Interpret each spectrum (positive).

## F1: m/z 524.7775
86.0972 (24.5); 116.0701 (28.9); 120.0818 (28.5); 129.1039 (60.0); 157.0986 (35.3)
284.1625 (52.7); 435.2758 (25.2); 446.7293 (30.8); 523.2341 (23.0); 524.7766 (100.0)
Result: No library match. No formula scored well. Losses from the precursor: C6H6 to 446.7293. Fragments with one fitting formula: 116.0701 C5H10NO2+, 86.0972 C5H12N+. Often a marker: 86.0972 (leucine or isoleucine immonium); isomers are possible. Elutes at 3.0 min.

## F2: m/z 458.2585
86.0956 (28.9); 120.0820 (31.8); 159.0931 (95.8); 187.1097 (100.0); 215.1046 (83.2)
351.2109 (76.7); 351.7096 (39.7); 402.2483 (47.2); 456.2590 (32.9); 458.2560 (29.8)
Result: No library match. No formula scored well. Fragments with one fitting formula: 86.0956 C5H12N+. Often a marker: 86.0956 (leucine or isoleucine immonium); isomers are possible. Elutes at 3.5 min.

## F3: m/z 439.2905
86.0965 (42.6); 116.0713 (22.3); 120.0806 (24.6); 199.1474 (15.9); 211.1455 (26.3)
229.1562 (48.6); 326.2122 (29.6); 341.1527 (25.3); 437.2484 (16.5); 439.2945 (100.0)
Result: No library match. No formula scored well. Fragments with one fitting formula: 116.0713 C5H10NO2+, 86.0965 C5H12N+. Often a marker: 86.0965 (leucine or isoleucine immonium); isomers are possible. Elutes at 3.8 min.

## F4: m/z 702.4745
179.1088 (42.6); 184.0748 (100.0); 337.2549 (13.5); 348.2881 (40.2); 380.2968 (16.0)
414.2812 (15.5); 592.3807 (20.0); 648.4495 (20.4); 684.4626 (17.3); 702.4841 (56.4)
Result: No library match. Tentative formulas, best first: C36H68N3O8S+ 0.20. Losses from the precursor: H2O to 684.4626, 3 H2O to 648.4495. Elutes at 9.2 min.

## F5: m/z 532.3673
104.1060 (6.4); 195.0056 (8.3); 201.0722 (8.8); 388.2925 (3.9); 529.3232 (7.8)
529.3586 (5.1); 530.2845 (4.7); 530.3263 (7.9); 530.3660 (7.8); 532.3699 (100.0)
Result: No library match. No formula scored well. Fragments with one fitting formula: 104.1060 C5H14NO+. Often a marker: 104.1060 (choline); isomers are possible. Elutes at 7.5 min.

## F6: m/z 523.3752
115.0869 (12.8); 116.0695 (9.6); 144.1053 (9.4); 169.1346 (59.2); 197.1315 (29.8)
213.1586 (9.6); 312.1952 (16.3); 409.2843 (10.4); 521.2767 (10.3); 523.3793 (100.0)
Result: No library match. No formula scored well. Fragments with one fitting formula: 116.0695 C5H10NO2+, 115.0869 C5H11N2O+. Elutes at 4.0 min.

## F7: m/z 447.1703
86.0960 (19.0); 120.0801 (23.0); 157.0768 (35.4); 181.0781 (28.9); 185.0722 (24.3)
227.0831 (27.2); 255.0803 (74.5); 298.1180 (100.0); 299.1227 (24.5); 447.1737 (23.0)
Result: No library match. Tentative formulas, best first: C21H27N4O5S+ 0.09. Fragments with one fitting formula: 86.0960 C5H12N+. Often a marker: 86.0960 (leucine or isoleucine immonium); isomers are possible. Elutes at 3.6 min.

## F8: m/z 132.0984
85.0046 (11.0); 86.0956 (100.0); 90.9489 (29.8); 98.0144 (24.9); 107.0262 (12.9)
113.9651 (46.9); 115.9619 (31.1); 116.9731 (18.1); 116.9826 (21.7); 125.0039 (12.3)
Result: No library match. No formula scored well. Elutes at 15.0 min.

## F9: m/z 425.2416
86.0955 (20.8) <C5H12N+>; 116.0709 (14.3) <C5H10NO2+>; 120.0818 (17.4) <C8H10N+>; 136.0761 (26.5) <C8H10NO+>; 213.1245 (100.0) <C10H17N2O3+>
217.1209 (14.1); 263.1397 (14.1) <C14H19N2O3+>; 264.1267 (15.7); 389.1742 (18.3); 425.2393 (47.1) <precursor>
Result: Best ion formula, uncertain: C20H33N4O6+. This scan alone may not settle the call. Elutes at 2.5 min.

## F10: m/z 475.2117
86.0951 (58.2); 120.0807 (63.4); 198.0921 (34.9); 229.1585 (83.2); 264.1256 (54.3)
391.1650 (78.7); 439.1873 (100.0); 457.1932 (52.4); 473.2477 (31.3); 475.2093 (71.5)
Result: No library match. No formula scored well. Fragments with one fitting formula: 86.0951 C5H12N+. Often a marker: 86.0951 (leucine or isoleucine immonium); isomers are possible. Elutes at 2.8 min.

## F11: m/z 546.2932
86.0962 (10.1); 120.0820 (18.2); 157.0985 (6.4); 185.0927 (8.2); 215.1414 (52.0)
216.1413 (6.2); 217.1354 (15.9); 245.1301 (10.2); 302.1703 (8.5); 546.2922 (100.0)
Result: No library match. No formula scored well. Fragments with one fitting formula: 86.0962 C5H12N+. Often a marker: 86.0962 (leucine or isoleucine immonium); isomers are possible. Elutes at 2.9 min.

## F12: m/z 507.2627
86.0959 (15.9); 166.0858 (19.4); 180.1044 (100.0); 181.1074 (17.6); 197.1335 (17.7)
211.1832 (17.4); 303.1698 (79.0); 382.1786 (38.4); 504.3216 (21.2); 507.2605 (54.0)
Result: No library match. Tentative formulas, best first: C28H35N4O5+ 0.11. Fragments with one fitting formula: 86.0959 C5H12N+. Often a marker: 86.0959 (leucine or isoleucine immonium); isomers are possible. Elutes at 4.2 min.

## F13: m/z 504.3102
195.1401 (2.7) <C12H19O2+>; 231.1595 (3.1) <C12H23O4+>; 355.2703 (5.3); 379.2234 (2.6); 482.3414 (2.7)
486.3344 (3.2); 501.3631 (2.6); 502.3231 (3.7); 502.3609 (6.2); 504.3129 (100.0) <precursor>
Result: Composition C27H47NNaO4S+; not identified further. Class: Steroids and steroid derivatives. This ion alone may not settle the call. Elutes at 6.0 min.

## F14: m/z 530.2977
86.0972 (24.7) <C5H12N+>; 116.0701 (22.3); 120.0810 (37.5) <C8H10N+>; 127.0871 (18.6) <C6H11N2O+>; 215.1409 (28.2) <C10H19N2O3+>
217.1351 (43.1) <C13H17N2O+>; 245.1294 (17.6) <C14H17N2O2+>; 360.1904 (18.1); 478.2600 (19.0); 530.2985 (100.0) <precursor>
Result: Ion C27H40N5O6+, likely [M+H]+ of C27H39N5O6; structure open. This scan alone may not settle the call. Elutes at 3.8 min.
Structure candidates for C27H39N5O6 [M+H]+, most likely first: CCC(C)C(NC(=O)C1CCCN1C(=O)C(Cc1ccccc1)NC(=O)C1CCCN1C(=O)CN)C(=O)O 0.28; CC(C)CC(NC(=O)C1CCCN1C(=O)C(Cc1ccccc1)NC(=O)C1CCCN1C(=O)CN)C(=O)O 0.09; not listed 0.63

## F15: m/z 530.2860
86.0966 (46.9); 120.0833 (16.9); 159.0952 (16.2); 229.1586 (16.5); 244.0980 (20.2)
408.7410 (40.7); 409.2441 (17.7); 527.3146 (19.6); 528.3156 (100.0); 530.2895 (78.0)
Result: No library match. No formula scored well. Fragments with one fitting formula: 86.0966 C5H12N+. Often a marker: 86.0966 (leucine or isoleucine immonium); isomers are possible. Elutes at 3.2 min.

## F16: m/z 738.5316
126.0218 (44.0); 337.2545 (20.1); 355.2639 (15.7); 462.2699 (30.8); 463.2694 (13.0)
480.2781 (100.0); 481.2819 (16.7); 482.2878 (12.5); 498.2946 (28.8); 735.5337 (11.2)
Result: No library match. Tentative formulas, best first: C38H77NO10P+ 0.17. Elutes at 9.5 min.

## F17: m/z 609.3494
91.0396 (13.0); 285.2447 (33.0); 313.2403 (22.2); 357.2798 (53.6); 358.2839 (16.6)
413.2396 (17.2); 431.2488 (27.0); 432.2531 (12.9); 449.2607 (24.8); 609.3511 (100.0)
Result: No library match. No formula scored well. Losses from the precursor: C12H20O10 to 285.2447. Elutes at 6.8 min.

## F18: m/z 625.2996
120.0812 (35.0) <C8H10N+>; 136.0778 (14.5) <C8H10NO+>; 187.1093 (73.3) <C8H15N2O3+>; 213.1266 (21.6); 217.0991 (22.8) <C12H13N2O2+>
274.1210 (22.1); 411.2063 (16.5); 439.1977 (17.1); 622.3390 (16.4); 625.2964 (100.0) <precursor>
Result: Best ion formula, uncertain: C31H41N6O8+. This scan alone may not settle the call. Elutes at 3.2 min.

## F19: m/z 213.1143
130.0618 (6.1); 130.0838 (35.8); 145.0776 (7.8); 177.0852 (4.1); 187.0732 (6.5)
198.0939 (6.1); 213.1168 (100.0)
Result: Best ion formula, uncertain: C12H13N4+. Elutes at 14.5 min.

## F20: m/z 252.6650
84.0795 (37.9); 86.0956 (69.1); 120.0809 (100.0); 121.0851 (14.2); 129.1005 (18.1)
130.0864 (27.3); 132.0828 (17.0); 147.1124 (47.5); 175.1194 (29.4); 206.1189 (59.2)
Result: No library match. No formula scored well. Elutes at 2.4 min.

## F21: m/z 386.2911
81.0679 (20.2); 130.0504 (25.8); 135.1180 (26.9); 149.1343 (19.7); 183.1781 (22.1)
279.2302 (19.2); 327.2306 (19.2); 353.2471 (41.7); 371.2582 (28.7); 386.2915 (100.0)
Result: Best ion formula, uncertain: C21H40NO5+. This scan alone may not settle the call. Some main peaks are unassigned, so the spectrum may be mixed. Elutes at 6.1 min.

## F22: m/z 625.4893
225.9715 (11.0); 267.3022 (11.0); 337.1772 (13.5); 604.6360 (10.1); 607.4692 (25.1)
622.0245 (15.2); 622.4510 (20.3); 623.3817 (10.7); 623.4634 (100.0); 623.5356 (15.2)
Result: Best ion formula, uncertain: C40H65O5+. This scan alone may not settle the call. Elutes at 12.1 min.

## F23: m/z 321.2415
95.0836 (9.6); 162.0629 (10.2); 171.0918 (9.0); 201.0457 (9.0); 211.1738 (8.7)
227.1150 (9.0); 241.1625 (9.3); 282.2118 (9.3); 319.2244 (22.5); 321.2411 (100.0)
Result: Best ion formula, uncertain: C20H33O3+. This scan alone may not settle the call. Elutes at 9.7 min.

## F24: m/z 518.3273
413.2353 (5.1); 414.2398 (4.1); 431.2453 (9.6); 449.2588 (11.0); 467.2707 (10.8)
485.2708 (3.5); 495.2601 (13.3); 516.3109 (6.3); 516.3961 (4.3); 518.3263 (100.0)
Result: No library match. No formula scored well. Elutes at 6.0 min.

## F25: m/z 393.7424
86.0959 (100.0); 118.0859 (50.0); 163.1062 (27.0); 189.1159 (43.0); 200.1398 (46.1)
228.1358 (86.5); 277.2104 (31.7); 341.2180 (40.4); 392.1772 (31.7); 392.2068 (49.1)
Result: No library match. No formula scored well. Fragments with one fitting formula: 118.0859 C5H12NO2+, 86.0959 C5H12N+. Often a marker: 86.0959 (leucine or isoleucine immonium); isomers are possible. Elutes at 4.0 min.

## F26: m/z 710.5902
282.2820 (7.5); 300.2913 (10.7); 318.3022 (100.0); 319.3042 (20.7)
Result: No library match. Tentative formulas, best first: C42H80NO7+ 0.33. Elutes at 6.8 min.

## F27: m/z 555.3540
85.0274 (5.3) <C4H5O2+>; 145.0498 (5.6) <C6H9O4+>; 339.2649 (5.8); 355.2633 (6.7); 357.2789 (100.0) <C24H37O2+>
358.2829 (16.5); 457.3285 (17.9) <C29H45O4+ loss of CH6O5>; 536.3413 (10.8); 538.3480 (8.9); 552.3456 (5.4)
Result: Ion C30H51O9+, likely [M+H]+ of C30H50O9; structure open. Class: Steroids and steroid derivatives. Elutes at 5.1 min.

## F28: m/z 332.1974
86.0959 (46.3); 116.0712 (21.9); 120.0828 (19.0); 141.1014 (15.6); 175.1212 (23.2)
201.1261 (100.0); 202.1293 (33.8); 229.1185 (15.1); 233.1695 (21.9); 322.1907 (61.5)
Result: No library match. No formula scored well. Fragments with one fitting formula: 116.0712 C5H10NO2+, 86.0959 C5H12N+. Often a marker: 86.0959 (leucine or isoleucine immonium); isomers are possible. Elutes at 3.3 min.

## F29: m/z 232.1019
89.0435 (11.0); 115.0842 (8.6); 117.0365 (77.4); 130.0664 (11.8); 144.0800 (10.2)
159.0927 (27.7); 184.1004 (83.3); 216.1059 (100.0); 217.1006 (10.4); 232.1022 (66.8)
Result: Composition C10H18NO3S+; not identified further. This scan alone may not settle the call. Elutes at 3.0 min.

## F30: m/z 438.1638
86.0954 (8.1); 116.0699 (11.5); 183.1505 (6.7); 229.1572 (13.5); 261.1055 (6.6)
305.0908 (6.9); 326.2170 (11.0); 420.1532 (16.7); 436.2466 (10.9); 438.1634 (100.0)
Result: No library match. Tentative formulas, best first: C24H22F2N3O3+ 0.27; C21H23F3N3O4+ 0.27; C21H29ClN3O3S+ 0.10. Losses from the precursor: H2O to 420.1532. Fragments with one fitting formula: 116.0699 C5H10NO2+, 86.0954 C5H12N+. Often a marker: 86.0954 (leucine or isoleucine immonium); isomers are possible. Elutes at 3.6 min.

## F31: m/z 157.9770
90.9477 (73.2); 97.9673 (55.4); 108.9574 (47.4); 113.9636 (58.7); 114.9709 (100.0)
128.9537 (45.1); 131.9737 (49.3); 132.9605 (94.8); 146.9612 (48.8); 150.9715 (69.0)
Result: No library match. No formula scored well. Losses from the precursor: HNCO to 114.9709. Elutes at 15.0 min.

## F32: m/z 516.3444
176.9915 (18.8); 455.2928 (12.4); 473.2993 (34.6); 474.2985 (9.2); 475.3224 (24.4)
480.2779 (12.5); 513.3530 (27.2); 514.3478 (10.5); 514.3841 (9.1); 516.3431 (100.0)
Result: Best ion formula, uncertain: C25H52NNaO6P+. Elutes at 9.6 min.

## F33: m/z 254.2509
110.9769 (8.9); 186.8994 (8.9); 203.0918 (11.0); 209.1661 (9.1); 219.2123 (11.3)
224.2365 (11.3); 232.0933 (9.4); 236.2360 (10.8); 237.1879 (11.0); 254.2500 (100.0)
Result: Best ion formula, uncertain: C16H32NO+. This scan alone may not settle the call. Elutes at 6.2 min.

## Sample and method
Source: Mus musculus
Mass spectrometer: maXis
Preparation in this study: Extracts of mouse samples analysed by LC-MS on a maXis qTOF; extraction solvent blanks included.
Run details: model: MUP-uPA; genotype: Rag1 knockout
Title: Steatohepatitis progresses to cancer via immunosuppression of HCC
Keywords: HCC, NAFLD, NASH
